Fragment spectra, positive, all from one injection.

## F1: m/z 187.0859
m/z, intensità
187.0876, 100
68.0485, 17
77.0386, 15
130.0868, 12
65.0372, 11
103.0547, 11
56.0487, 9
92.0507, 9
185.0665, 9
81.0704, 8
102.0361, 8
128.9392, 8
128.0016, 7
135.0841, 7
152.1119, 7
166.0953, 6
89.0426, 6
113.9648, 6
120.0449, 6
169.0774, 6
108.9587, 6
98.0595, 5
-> Composition C11H11N2O+; not identified further. A better scan would help confirm this. Retention time: 4.8 min.

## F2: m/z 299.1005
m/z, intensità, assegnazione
201.1227, 100, C9H17N2O3+
86.0961, 88, C5H12N+
173.1283, 86, C8H17N2O2+
155.1174, 83, C8H15N2O+
56.0487, 30, C3H6N+
98.9845, 26, H4O4P+
84.0422, 21, 
60.0438, 17, C2H6NO+
126.0912, 16, C7H12NO+
84.0788, 15, 
73.0308, 14, 
172.0992, 14, 
202.1298, 12, 
70.0634, 11, 
83.0484, 11, C5H7O+
166.0849, 11, 
140.0113, 11, C2H7NO4P+
131.0670, 10, 
253.0933, 10, 
234.1134, 10, 
242.1185, 9, 
160.0751, 9, 
-> C9H20N2O7P+; most likely C9H19N2O7P as [M+H]+. No structure assigned. Likely class: Carboxylic acids and derivatives. Confidence 0.89. Retention time: 4.8 min.
Candidates for C9H19N2O7P [M+H]+, with the chance of each: CC(C)CC(NC(=O)C(N)COP(=O)(O)O)C(=O)O (in silico) 0.07; CCC(C)C(NC(=O)C(N)COP(=O)(O)O)C(=O)O (in silico) 0.04; not listed 0.89

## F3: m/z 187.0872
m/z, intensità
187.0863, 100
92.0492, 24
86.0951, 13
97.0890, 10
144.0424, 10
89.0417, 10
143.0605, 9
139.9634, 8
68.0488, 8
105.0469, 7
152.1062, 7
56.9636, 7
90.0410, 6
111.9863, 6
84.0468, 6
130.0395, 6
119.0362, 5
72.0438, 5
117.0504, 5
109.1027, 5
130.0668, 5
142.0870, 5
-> Best ion formula, uncertain: C11H11N2O+. A better scan would help confirm this. Retention time: 4.8 min.

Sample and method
Organism or sample type: Pseudomonas aeruginosa
Instrument: timsTOF Pro
Study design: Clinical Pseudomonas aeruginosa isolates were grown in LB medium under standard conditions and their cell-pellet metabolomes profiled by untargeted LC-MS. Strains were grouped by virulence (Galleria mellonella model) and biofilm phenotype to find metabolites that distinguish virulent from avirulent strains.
Strain: isolate Psae1439
Medium: LB medium
Extract: methanol
Time: grown to OD600 about 2
Material: bacterial cell pellet
Method: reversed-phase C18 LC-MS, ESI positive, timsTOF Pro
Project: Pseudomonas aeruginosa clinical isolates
